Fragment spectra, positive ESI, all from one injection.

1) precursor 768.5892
[184.039 100 [C11H6NO2+], 627.526 52, 708.507 40 [C41H73O7P+•], 709.507 16, 502.328 7 [C26H49NO6P+], 707.671 5]
What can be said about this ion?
Ion C44H83NO7P+, likely [M+H]+ of C44H82NO7P; structure open. Retention time: 20.0 min.

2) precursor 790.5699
[731.499 100 [C41H73NaO7P+], 732.502 39, 607.507 37, 790.572 18 [C44H82NNaO7P+ precursor], 146.982 17 [C2H5NaO4P+], 585.524 15, 608.510 14, 586.528 6]
Annotation?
Ion C44H82NNaO7P+, likely [M+Na]+ of C44H82NO7P; structure open. Class: Glycerophospholipids. Retention time: 19.8 min.

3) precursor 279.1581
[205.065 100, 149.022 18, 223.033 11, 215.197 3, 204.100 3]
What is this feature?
The ion is C16H23O4+. This scan alone may not settle the call. Much of the strong signal is not assigned to this ion. Retention time: 20.2 min.

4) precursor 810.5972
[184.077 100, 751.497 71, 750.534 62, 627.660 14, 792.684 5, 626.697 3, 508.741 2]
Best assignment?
Tentative composition C46H85NO8P+. This scan alone may not settle the call. Much of the strong signal is not assigned to this ion. Retention time: 20.6 min.

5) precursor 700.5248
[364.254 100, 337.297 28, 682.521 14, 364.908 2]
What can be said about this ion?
Tentative composition C39H75NO7P+. Class: Glycerophospholipids. This scan alone may not settle the call. Retention time: 20.3 min.

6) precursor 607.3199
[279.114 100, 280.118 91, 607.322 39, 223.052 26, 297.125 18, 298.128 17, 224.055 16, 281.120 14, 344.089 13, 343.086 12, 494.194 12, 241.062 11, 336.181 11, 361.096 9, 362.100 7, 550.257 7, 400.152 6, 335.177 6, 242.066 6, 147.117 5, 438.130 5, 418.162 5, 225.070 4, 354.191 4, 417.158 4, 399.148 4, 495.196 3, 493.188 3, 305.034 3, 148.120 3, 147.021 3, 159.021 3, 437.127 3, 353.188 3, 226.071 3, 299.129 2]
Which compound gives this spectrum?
Tentative composition C33H51O6P2+. The selected precursor is its M+2 isotope peak. Retention time: 20.2 min.

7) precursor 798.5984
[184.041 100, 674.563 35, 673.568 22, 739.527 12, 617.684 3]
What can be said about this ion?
Tentative composition C45H85NO8P+. This scan alone may not settle the call. Retention time: 20.1 min.

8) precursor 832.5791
[649.517 100, 146.982 39 [C2H5NaO4P+], 627.534 14, 773.507 12 [C43H75NaO8P+], 341.304 10 [C21H41O3+], 489.241 5, 832.580 4 [C46H84NNaO8P+ precursor], 684.609 3, 748.113 3, 777.410 3, 746.642 3, 144.009 3, 573.170 3, 727.886 3, 506.354 3, 274.759 3, 94.050 2, 658.769 2, 478.741 2, 209.849 2, 289.067 2]
Best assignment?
The ion is C46H84NNaO8P+. Class: Glycerophospholipids. Retention time: 20.5 min.

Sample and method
Organism: Homo sapiens
This injection: material: plasma; method: LC-MS positive mode, Orbitrap Velos, CSH column; extract: modified Folch chloroform/methanol
Study: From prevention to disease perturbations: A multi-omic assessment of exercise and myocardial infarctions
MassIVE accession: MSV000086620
